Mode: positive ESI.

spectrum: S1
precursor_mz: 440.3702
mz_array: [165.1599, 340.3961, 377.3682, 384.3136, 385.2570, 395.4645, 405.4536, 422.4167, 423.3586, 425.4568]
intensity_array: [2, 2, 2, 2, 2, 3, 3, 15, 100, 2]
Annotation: Best ion formula, uncertain: C26H50NO4+. This scan alone may not settle the call. Some main peaks are unassigned, so the spectrum may be mixed. It comes off at 2088 s.

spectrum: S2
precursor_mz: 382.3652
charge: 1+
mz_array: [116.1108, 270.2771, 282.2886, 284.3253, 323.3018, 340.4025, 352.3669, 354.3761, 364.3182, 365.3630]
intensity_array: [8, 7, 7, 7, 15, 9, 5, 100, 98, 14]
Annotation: Best ion formula, uncertain: C24H48NO2+. It comes off at 2090 s.

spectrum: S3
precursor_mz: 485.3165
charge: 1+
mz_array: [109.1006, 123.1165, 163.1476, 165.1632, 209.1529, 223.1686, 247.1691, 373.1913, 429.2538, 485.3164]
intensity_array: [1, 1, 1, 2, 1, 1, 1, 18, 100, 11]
ann: [null, null, null, null, null, null, null, "C22H30O3P+", "C26H38O3P+ (C4H8 lost)", "C30H46O3P+ (precursor)"]
Annotation: Best ion formula, uncertain: C30H46O3P+. It comes off at 2092 s.

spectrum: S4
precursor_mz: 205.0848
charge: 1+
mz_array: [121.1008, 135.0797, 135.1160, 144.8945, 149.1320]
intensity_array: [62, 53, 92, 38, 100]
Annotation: Best ion formula, uncertain: C12H13O3+. The call may need more than this one scan. It comes off at 2098 s.

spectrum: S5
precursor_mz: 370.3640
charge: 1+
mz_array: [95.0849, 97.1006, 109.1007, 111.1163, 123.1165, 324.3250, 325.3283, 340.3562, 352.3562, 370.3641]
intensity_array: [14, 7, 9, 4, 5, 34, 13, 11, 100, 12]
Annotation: Fragments with one fitting formula: 109.1007 C8H13+, 97.1006 C7H13+, 95.0849 C7H11+. It comes off at 2108 s.

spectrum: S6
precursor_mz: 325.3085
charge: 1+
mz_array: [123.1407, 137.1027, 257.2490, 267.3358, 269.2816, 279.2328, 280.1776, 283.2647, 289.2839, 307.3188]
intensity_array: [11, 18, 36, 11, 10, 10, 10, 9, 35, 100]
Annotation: Best ion formula, uncertain: C21H41O2+. This scan alone may not settle the call. It comes off at 2117 s.

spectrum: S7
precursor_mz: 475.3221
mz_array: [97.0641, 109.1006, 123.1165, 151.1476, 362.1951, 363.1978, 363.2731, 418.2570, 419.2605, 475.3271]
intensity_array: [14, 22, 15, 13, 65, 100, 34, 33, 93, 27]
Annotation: Neutral losses: C4H8 to 419.2605. Fragments with one fitting formula: 151.1476 C11H19+, 123.1165 C9H15+, 109.1006 C8H13+. It comes off at 2120 s.

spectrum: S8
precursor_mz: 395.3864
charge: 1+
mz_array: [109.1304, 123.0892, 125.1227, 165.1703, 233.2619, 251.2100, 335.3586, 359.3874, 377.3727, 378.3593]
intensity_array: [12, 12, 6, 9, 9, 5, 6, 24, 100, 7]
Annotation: Best ion formula, uncertain: C26H51O2+. It comes off at 2131 s.

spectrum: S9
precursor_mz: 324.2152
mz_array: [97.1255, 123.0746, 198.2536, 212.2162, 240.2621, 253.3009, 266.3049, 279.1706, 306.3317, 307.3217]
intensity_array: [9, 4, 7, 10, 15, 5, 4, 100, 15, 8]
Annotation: Best ion formula, uncertain: C18H30NO4+. This scan alone may not settle the call. It comes off at 2147 s.

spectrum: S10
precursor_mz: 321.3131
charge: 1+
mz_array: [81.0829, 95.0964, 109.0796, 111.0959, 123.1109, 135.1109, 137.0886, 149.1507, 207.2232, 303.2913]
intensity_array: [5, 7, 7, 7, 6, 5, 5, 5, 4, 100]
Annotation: Best ion formula, uncertain: C22H41O+. This scan alone may not settle the call. Some main peaks are unassigned, so the spectrum may be mixed. It comes off at 2159 s.

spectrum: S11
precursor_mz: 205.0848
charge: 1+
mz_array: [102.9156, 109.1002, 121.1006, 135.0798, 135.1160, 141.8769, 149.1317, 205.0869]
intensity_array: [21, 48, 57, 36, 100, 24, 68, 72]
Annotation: Composition C12H13O3+; not identified further. This scan alone may not settle the call. It comes off at 2165 s.

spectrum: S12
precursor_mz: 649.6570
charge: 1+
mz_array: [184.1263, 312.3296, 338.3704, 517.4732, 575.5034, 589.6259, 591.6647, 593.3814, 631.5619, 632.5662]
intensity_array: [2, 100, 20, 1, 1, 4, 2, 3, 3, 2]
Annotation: Best ion formula, uncertain: C42H85N2O2+. Some main peaks are unassigned, so the spectrum may be mixed. It comes off at 2168 s.

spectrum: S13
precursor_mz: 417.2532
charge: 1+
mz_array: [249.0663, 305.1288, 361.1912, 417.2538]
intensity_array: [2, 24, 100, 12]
ann: [null, "C17H22O3P+", "C21H30O3P+ (C4H8 lost)", "C25H38O3P+ (precursor)"]
Annotation: Likely formula C25H37O3P ([M+H]+, ion C25H38O3P+). Class: Benzene and substituted derivatives. It comes off at 2171 s.
Chance of each structure for C25H37O3P [M+H]+: CC(C)(C)c1ccc(OP(C)(=O)Oc2ccc(C(C)(C)C)cc2C(C)(C)C)cc1 (in silico) (0.08); Cc1ccc(OP(O)Oc2ccc(C(C)(C)C)cc2C(C)(C)C)c(C(C)(C)C)c1 (0.05); Cc1cc(C(C)(C)C)ccc1OP(O)Oc1ccc(C(C)(C)C)cc1C(C)(C)C (0.04); none of these (0.83)

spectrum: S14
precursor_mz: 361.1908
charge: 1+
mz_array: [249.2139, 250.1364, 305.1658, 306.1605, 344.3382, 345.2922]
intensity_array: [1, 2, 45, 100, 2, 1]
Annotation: Best ion formula, uncertain: C21H30O3P+. This scan alone may not settle the call. It comes off at 2173 s.

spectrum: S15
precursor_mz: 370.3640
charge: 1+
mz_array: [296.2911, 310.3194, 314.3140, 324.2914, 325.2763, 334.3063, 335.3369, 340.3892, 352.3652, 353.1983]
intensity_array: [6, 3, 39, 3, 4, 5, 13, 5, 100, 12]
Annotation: Best ion formula, uncertain: C23H48NO2+. This scan alone may not settle the call. Some main peaks are unassigned, so the spectrum may be mixed. It comes off at 2189 s.

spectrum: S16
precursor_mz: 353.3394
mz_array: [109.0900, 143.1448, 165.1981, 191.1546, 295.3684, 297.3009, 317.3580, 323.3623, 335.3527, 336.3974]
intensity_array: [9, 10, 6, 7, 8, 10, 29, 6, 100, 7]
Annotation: Composition C23H45O2+; not identified further. This scan alone may not settle the call. It comes off at 2205 s.

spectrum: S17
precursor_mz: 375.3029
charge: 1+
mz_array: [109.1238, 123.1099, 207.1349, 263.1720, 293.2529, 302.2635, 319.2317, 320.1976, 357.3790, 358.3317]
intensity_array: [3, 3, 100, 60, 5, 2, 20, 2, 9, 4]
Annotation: Best ion formula, uncertain: C28H39+. This scan alone may not settle the call. Some main peaks are unassigned, so the spectrum may be mixed. It comes off at 2208 s.

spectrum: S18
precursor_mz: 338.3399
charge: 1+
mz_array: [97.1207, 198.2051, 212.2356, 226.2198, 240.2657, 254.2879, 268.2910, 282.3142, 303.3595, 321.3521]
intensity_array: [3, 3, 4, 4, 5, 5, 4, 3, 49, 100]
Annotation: Composition C22H44NO+; not identified further. This scan alone may not settle the call. Some main peaks are unassigned, so the spectrum may be mixed. It comes off at 2212 s.

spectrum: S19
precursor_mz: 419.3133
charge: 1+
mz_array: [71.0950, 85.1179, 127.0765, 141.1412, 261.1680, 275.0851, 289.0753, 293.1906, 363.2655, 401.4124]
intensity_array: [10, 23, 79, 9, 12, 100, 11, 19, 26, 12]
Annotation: Best ion formula, uncertain: C26H43O4+. This scan alone may not settle the call. Some main peaks are unassigned, so the spectrum may be mixed. It comes off at 2213 s.

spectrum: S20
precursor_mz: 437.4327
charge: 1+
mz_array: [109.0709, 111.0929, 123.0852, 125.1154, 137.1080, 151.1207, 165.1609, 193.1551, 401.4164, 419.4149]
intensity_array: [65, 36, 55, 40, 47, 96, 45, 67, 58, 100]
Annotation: Composition C29H57O2+; not identified further. This scan alone may not settle the call. Some main peaks are unassigned, so the spectrum may be mixed. It comes off at 2214 s.

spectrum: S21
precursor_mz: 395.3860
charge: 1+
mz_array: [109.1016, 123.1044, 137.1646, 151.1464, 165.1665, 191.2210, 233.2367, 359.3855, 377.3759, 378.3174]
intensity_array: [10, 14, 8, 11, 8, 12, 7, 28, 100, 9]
ann: ["C8H13+", null, null, null, null, null, null, null, "C26H49O+ (H2O lost)", null]
Annotation: Likely formula C26H50O2 ([M+H]+, ion C26H51O2+). It comes off at 2216 s.

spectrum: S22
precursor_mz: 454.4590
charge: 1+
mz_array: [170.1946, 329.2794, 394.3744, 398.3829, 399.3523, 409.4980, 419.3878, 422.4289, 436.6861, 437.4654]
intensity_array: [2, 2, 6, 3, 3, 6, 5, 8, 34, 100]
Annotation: Best ion formula, uncertain: C29H60NO2+. This ion alone may not settle the call. Some main peaks are unassigned, so the spectrum may be mixed. It comes off at 2218 s.

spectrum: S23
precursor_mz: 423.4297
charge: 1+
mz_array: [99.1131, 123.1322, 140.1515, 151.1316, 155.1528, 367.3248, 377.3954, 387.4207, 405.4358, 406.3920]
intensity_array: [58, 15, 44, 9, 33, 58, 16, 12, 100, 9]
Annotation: Best ion formula, uncertain: C27H55N2O+. This scan alone may not settle the call. Some main peaks are unassigned, so the spectrum may be mixed. It comes off at 2222 s.

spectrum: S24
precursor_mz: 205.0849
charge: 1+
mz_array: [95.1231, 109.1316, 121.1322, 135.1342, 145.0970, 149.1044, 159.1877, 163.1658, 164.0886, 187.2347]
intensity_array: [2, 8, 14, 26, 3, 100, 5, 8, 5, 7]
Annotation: Composition C12H13O3+; not identified further. This scan alone may not settle the call. Some main peaks are unassigned, so the spectrum may be mixed. It comes off at 2226 s.

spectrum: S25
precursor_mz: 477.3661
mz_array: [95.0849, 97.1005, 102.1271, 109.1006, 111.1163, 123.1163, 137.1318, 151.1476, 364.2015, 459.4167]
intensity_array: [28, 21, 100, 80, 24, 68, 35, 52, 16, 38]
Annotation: Formula candidates: C28H49N2O4+ (83% of fragment height). The first would be C28H48N2O4 as [M+H]+. If C28H49N2O4+: peaks explained: 151.1476 C11H19+, 137.1318 C10H17+, 123.1163 C9H15+, 111.1163 C8H15+, 109.1006 C8H13+, 102.1271 C6H16N+, 97.1005 C7H13+, 95.0849 C7H11+. It comes off at 2232 s.

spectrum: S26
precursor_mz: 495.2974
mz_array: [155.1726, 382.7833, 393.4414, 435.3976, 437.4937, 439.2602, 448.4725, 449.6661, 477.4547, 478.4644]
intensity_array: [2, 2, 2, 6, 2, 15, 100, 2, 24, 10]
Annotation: Best ion formula, uncertain: C33H39N2O2+. It comes off at 2237 s.

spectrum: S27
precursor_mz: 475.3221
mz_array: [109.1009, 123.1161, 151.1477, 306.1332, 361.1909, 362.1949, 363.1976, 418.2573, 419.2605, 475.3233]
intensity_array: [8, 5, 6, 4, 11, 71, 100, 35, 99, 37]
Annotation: Neutral losses: C4H8 to 419.2605. Fragments with one fitting formula: 151.1477 C11H19+, 123.1161 C9H15+, 109.1009 C8H13+. It comes off at 2244 s.

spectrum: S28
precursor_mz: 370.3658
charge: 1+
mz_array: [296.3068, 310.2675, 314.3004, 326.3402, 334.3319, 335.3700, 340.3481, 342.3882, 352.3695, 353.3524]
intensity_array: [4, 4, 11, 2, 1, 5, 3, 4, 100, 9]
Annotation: Best ion formula, uncertain: C23H48NO2+. This scan alone may not settle the call. Some main peaks are unassigned, so the spectrum may be mixed. It comes off at 2252 s.

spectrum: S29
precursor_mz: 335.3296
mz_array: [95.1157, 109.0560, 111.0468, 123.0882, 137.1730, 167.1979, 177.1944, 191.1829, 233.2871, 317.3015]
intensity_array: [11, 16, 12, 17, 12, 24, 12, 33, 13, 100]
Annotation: Composition C23H43O+; not identified further. This scan alone may not settle the call. Some main peaks are unassigned, so the spectrum may be mixed. It comes off at 2254 s.

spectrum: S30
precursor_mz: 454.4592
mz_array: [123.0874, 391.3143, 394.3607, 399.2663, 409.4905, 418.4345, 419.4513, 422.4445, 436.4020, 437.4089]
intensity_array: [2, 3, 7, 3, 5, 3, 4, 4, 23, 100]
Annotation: Best ion formula, uncertain: C29H60NO2+. Some main peaks are unassigned, so the spectrum may be mixed. It comes off at 2277 s.

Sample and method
Source: Homo sapiens
MS platform: LTQ Orbitrap Velos
Run details: extract: MPLEx chloroform phase (lipids); method: lipidomics, positive mode, HSS T3 column, LTQ Orbitrap Velos; treatment: mock infection; material: primary human microvascular endothelial cells; time: 48 h
Dataset: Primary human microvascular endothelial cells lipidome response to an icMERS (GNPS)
